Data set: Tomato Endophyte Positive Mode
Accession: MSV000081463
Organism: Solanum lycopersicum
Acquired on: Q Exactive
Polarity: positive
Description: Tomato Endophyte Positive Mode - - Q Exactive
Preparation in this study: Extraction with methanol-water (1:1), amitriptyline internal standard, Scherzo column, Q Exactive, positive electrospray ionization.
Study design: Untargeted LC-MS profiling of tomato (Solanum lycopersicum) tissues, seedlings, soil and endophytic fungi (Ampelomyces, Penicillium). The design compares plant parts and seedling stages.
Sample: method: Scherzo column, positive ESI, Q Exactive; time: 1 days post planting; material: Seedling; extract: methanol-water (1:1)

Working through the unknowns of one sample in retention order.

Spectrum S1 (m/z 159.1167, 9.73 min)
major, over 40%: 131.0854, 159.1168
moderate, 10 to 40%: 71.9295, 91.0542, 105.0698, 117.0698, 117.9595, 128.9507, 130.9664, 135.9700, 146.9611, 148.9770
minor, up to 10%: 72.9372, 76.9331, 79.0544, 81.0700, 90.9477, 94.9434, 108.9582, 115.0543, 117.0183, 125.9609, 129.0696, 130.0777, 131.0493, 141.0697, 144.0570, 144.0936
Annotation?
Tentative composition C12H15+.

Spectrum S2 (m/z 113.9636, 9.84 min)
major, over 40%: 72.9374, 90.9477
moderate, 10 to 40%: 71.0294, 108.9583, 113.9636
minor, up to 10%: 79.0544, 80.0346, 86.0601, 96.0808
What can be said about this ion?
Reads as iron adduct ion (FeC2H4NO+). Estimated probability 0.97.

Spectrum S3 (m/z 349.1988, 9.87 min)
major, over 40%: 349.1989 [C18H30NaO5+ precursor]
moderate, 10 to 40%: 81.0700 [C6H9+], 91.0542 [C7H7+], 93.0699 [C7H9+], 105.0697 [C8H9+], 107.0855 [C8H11+], 109.1011 [C8H13+], 117.0697 [C9H9+], 119.0854 [C9H11+], 135.0803 [C9H11O+], 173.1173 [C9H17O3+], 212.2373
minor, up to 10%: 79.0544 [C6H7+], 95.0854 [C7H11+], 109.0649 [C7H9O+], 121.1009 [C9H13+], 123.0802 [C8H11O+], 131.0853 [C10H11+], 133.1011 [C10H13+], 136.0838, 145.1010 [C11H13+], 147.1164 [C11H15+], 159.1166 [C12H15+], 174.1209, 213.2408, 219.1743 [C15H23O+], 257.1887, 275.1998 [C18H27O2+ (H3NaO3 lost)]
Best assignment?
Tentative composition C18H30NaO5+. This scan alone may not settle the call. Estimated probability 0.75.

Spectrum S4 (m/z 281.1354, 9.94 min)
major, over 40%: 281.1354 [C13H22NaO5+ precursor]
moderate, 10 to 40%: 223.0943 [C10H16NaO4+ (C3H6O lost)]
minor, up to 10%: 79.0544 [C6H7+], 81.0701 [C6H9+], 82.0653, 82.0732, 83.0858 [C6H11+], 91.0542 [C7H7+], 93.0699 [C7H9+], 94.0652, 95.0855 [C7H11+], 97.0647 [C6H9O+], 97.1011 [C7H13+], 105.0698 [C8H9+], 107.0856 [C8H11+], 109.0645 [C7H9O+], 109.1011 [C8H13+], 119.0855 [C9H11+], 121.1010 [C9H13+], 123.0802 [C8H11O+], 133.1010 [C10H13+], 137.0959 [C9H13O+], 193.0840 [C9H14NaO3+ (C4H8O2 lost)], 235.0937 [C11H16NaO4+ (C2H6O lost)], 251.2556, 262.2524, 263.1252 [C13H20NaO4+ (H2O lost)], 263.1644
What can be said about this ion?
Tentative composition C13H22NaO5+. Estimated probability 0.60.

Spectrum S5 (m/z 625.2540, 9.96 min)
major, over 40%: 121.0647 [C8H9O+], 307.0954 [C19H15O4+], 325.1066 [C19H17O5+], 351.0861 [C20H15O6+]
moderate, 10 to 40%: 137.0595 [C8H9O2+], 201.0541 [C12H9O3+], 233.0589 [C16H9O2+], 265.0853 [C17H13O3+], 292.0718 [C18H12O4+•], 293.0802 [C18H13O4+], 308.0666 [C18H12O5+•], 323.0919 [C19H15O5+], 462.1913 [C27H28NO6+], 488.1715 [C28H26NO7+]
minor, up to 10%: 91.0540 [C7H7+], 93.0698 [C7H9+], 119.0490 [C8H7O+], 149.0599 [C9H9O2+], 164.0706 [C9H10NO2+], 175.0390 [C10H7O3+], 177.0545 [C10H9O3+], 237.0901 [C16H13O2+], 250.0624, 278.0568, 310.0828, 336.0611, 447.3463, 625.2580 [C36H37N2O8+ precursor]
Best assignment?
Tentatively Grossamide or its isomer, COc1cc(C2Oc3c(OC)cc(C=CC(=O)NCCc4ccc(O)cc4)cc3C2C(=O)NCCc2ccc(O)cc2)ccc1O (C36H36N2O8, [M+H]+). Estimated probability 0.54.
Ranked candidates for C36H36N2O8 [M+H]+: Grossamide or its isomer, COc1cc(C2Oc3c(OC)cc(C=CC(=O)NCCc4ccc(O)cc4)cc3C2C(=O)NCCc2ccc(O)cc2)ccc1O: 0.54 | COc1cc(C=C(C(=O)NCCc2ccc(O)cc2)C(=Cc2ccc(O)c(OC)c2)C(=O)NCCc2ccc(O)cc2)ccc1O: 0.03 | not listed: 0.43

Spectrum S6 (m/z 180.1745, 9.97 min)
major, over 40%: 180.1745 [C12H22N+ precursor]
moderate, 10 to 40%: 81.0700 [C6H9+ (C6H13N lost)], 93.0699 [C7H9+ (C5H13N lost)], 95.0854 [C7H11+ (C5H11N lost)], 107.0856 [C8H11+ (C4H11N lost)], 116.9718, 121.0647, 121.1012 [C9H13+ (C3H9N lost)]
minor, up to 10%: 79.0544 [C6H7+], 83.0858 [C6H11+ (C6H11N lost)], 84.0807 [C5H10N+ (C7H12 lost)], 91.0542 [C7H7+ (C5H15N lost)], 92.0572, 96.0807 [C6H10N+ (C6H12 lost)], 97.1009 [C7H13+ (C5H9N lost)], 108.0443, 109.1009 [C8H13+ (C4H9N lost)], 110.0963 [C7H12N+ (C5H10 lost)], 122.1045, 124.1115 [C8H14N+ (C4H8 lost)], 134.0598, 135.1163 [C10H15+ (C2H7N lost)], 139.9880, 152.0703, 162.0549, 163.1116, 163.1478 [C12H19+ (NH3 lost)], 175.0274
Identity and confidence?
The ion is C12H22N+. May be an in-source fragment. Estimated probability 0.98.

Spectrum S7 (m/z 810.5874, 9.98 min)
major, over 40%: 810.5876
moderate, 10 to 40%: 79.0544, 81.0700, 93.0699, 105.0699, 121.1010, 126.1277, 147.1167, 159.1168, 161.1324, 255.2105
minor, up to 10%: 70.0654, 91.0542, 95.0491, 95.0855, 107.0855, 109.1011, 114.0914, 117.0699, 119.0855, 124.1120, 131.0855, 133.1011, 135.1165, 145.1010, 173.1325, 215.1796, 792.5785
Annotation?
Mass differences fit H2O to 792.5785. By mass alone: 173.1325 C13H17+, 161.1324 C12H17+, 159.1168 C12H15+, 147.1167 C11H15+, 145.1010 C11H13+, 135.1165 C10H15+, 133.1011 C10H13+, 131.0855 C10H11+, 126.1277 C8H16N+, 124.1120 C8H14N+, 121.1010 C9H13+, 119.0855 C9H11+, 117.0699 C9H9+, 114.0914 C6H12NO+, 109.1011 C8H13+, 107.0855 C8H11+, 105.0699 C8H9+, 95.0855 C7H11+, 95.0491 C6H7O+, 93.0699 C7H9+, 91.0542 C7H7+, 81.0700 C6H9+, 79.0544 C6H7+, 70.0654 C4H8N+. Often a marker: 91.0542 (benzyl or tropylium), 70.0654 (proline immonium); isomers are possible. Formula: undetermined. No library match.

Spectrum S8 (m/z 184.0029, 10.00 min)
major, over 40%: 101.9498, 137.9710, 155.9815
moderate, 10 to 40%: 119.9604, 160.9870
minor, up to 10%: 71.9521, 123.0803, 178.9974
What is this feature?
Reads as inorganic or metal-containing ion. Estimated probability 0.80.

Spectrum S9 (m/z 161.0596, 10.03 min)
major, over 40%: 115.0542 [C9H7+ (CH2O2 lost)], 143.0491 [C10H7O+ (H2O lost)], 161.0596 [C10H9O2+ precursor]
moderate, 10 to 40%: 117.0698 [C9H9+ (CO2 lost)], 133.0647 [C9H9O+ (CO lost)]
minor, up to 10%: 91.0541, 105.0698, 137.9709, 155.9813
Identity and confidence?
C10H9O2+; most likely C10H8O2 as [M+H]+. No structure assigned. Estimated probability 0.88.

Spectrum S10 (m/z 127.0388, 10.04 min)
major, over 40%: 81.0336 [C5H5O+ (CH2O2 lost)], 98.9841, 127.0390 [C6H7O3+ precursor]
moderate, 10 to 40%: 71.0494 [C4H7O+ (C2O2 lost)], 81.0700, 99.0440 [C5H7O2+ (CO lost)], 109.0284 [C6H5O2+ (H2O lost)]
minor, up to 10%: 79.0544, 83.0129 [C4H3O2+ (C2H4O lost)], 83.0493 [C5H7O+ (CO2 lost)], 84.0444, 84.9598, 85.0285 [C4H5O2+ (C2H2O lost)], 85.0650, 97.0283 [C5H5O2+ (CH2O lost)], 99.0802, 109.0647, 109.1012, 110.0236, 116.9719, 116.9948, 121.9933
What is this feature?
The ion is C6H7O3+. Estimated probability 1.00.

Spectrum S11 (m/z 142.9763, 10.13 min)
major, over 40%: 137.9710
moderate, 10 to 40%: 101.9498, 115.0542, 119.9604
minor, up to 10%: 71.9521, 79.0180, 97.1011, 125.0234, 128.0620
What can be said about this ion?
Reads as inorganic or metal-containing ion. Estimated probability 0.80.

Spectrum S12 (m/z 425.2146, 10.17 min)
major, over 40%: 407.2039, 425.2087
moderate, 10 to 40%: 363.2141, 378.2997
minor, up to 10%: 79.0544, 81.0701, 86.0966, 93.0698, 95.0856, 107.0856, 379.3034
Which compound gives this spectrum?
Mass differences fit H2O to 407.2039. Formula candidates: C17H33N2O10+ (85% of fragment height). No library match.

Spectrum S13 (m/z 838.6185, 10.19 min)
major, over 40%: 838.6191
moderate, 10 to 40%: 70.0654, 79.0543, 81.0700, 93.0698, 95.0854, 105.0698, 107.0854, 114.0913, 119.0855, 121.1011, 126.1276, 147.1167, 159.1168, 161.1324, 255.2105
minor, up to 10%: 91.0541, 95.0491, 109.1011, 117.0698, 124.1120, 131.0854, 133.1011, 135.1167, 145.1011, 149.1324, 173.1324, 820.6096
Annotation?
Mass differences fit H2O to 820.6096. By mass alone: 173.1324 C13H17+, 161.1324 C12H17+, 159.1168 C12H15+, 149.1324 C11H17+, 147.1167 C11H15+, 145.1011 C11H13+, 135.1167 C10H15+, 133.1011 C10H13+, 131.0854 C10H11+, 126.1276 C8H16N+, 124.1120 C8H14N+, 121.1011 C9H13+, 119.0855 C9H11+, 117.0698 C9H9+, 114.0913 C6H12NO+, 109.1011 C8H13+, 107.0854 C8H11+, 105.0698 C8H9+, 95.0854 C7H11+, 95.0491 C6H7O+, 93.0698 C7H9+, 91.0541 C7H7+, 81.0700 C6H9+, 79.0543 C6H7+, 70.0654 C4H8N+. Often a marker: 91.0541 (benzyl or tropylium), 70.0654 (proline immonium); isomers are possible. Formula: undetermined. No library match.

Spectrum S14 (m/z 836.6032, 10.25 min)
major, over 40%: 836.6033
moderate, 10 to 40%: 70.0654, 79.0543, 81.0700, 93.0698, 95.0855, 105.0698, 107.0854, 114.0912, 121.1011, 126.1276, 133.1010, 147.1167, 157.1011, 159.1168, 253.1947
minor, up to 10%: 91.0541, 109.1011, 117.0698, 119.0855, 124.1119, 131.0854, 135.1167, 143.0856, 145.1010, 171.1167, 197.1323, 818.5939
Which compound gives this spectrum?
Mass differences fit H2O to 818.5939. By mass alone: 171.1167 C13H15+, 159.1168 C12H15+, 157.1011 C12H13+, 147.1167 C11H15+, 145.1010 C11H13+, 143.0856 C11H11+, 135.1167 C10H15+, 133.1010 C10H13+, 131.0854 C10H11+, 126.1276 C8H16N+, 124.1119 C8H14N+, 121.1011 C9H13+, 119.0855 C9H11+, 117.0698 C9H9+, 114.0912 C6H12NO+, 109.1011 C8H13+, 107.0854 C8H11+, 105.0698 C8H9+, 95.0855 C7H11+, 93.0698 C7H9+, 91.0541 C7H7+, 81.0700 C6H9+, 79.0543 C6H7+, 70.0654 C4H8N+. Often a marker: 91.0541 (benzyl or tropylium), 70.0654 (proline immonium); isomers are possible. Formula: undetermined. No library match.

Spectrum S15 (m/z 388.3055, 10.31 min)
major, over 40%: 370.2463
moderate, 10 to 40%: 79.0545 [C6H7+], 81.0700 [C6H9+], 91.0541 [C7H7+], 93.0699 [C7H9+], 95.0855 [C7H11+], 97.0647 [C6H9O+], 105.0699 [C8H9+], 109.1015 [C8H13+], 119.0854 [C9H11+], 121.1016 [C9H13+], 131.0848 [C10H11+], 133.1013 [C10H13+], 159.1170 [C12H15+], 269.2480 [C17H33O2+], 342.2508, 347.1306, 352.2353
minor, up to 10%: 81.0336 [C5H5O+], 106.0730, 107.0857 [C8H11+], 130.0732, 132.0891, 134.1042, 135.0805 [C9H11O+], 157.1007 [C12H13+], 173.1171 [C9H17O3+], 275.2011 [C18H27O2+]
Annotation?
Tentative composition C21H42NO5+. The call may need more than this one scan. Estimated probability 0.59.

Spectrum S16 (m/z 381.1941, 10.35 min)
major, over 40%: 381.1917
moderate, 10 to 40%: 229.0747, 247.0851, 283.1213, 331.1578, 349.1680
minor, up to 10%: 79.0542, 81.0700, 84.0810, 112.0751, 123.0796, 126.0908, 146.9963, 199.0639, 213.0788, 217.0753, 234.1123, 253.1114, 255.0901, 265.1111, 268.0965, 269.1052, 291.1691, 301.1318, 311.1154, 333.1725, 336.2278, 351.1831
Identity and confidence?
Mass differences fit CH2O to 351.1831, CH4O to 349.1680. By mass alone: 84.0810 C5H10N+, 81.0700 C6H9+, 79.0542 C6H7+. Formula: undetermined. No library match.

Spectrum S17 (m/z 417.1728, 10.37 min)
major, over 40%: 373.1833 [C16H30NaO8+ (CO2 lost)], 417.1730 [C17H30NaO10+ precursor]
moderate, 10 to 40%: 161.1325 [C12H17+], 331.1721 [C14H28NaO7+ (C3H2O3 lost)]
minor, up to 10%: 70.0654, 81.0699, 93.0698, 95.0854, 105.0698, 107.0854 [C8H11+], 109.1010, 114.0914, 119.0852, 124.1121, 126.1276, 133.1013, 145.1012 [C11H13+], 147.1167 [C11H15+], 159.1166 [C12H15+], 162.1358, 173.1324, 255.2105, 256.2131, 273.2206, 274.2240, 355.1732, 398.3432, 399.3479
Which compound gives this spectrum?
Tentative composition C17H30NaO10+. Estimated probability 0.59.

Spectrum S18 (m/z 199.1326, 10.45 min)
major, over 40%: 111.0440 [C6H7O2+ (C5H12O lost)], 157.1013
moderate, 10 to 40%: 74.0966, 81.0700 [C6H9+], 93.0699 [C7H9+], 95.0855 [C7H11+], 97.1012 [C7H13+], 105.0699 [C8H9+ (C3H10O3 lost)], 107.0855 [C8H11+ (C3H8O3 lost)], 119.0854 [C9H11+ (C2H8O3 lost)], 125.0597 [C7H9O2+ (C4H10O lost)], 135.0803 [C9H11O+ (C2H8O2 lost)], 135.1167 [C10H15+ (CH2O2 + H2O lost)], 142.0779, 143.0857, 145.1012 [C11H13+ (3 H2O lost)], 148.9771, 163.1116 [C11H15O+ (2 H2O lost)], 171.1167, 181.1223 [C11H17O2+ (H2O lost)]
minor, up to 10%: 79.0543 [C6H7+], 83.0854 [C6H11+], 91.0542 [C7H7+], 100.0756, 121.1009 [C9H13+ (C2H6O3 lost)], 129.0701 [C10H9+ (CH10O3 lost)], 156.0934, 184.1246
What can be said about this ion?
C11H19O3+; most likely C11H18O3 as [M+H]+. No structure assigned. Estimated probability 0.85.

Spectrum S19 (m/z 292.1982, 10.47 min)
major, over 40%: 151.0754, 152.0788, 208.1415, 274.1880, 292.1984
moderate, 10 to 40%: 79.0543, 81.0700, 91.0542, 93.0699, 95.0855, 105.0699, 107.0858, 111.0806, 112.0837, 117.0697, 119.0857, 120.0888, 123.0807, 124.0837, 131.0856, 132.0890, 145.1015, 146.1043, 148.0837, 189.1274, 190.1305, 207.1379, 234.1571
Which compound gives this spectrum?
The ion is C18H27O3+. What was isolated is the M+1 isotope of that ion.
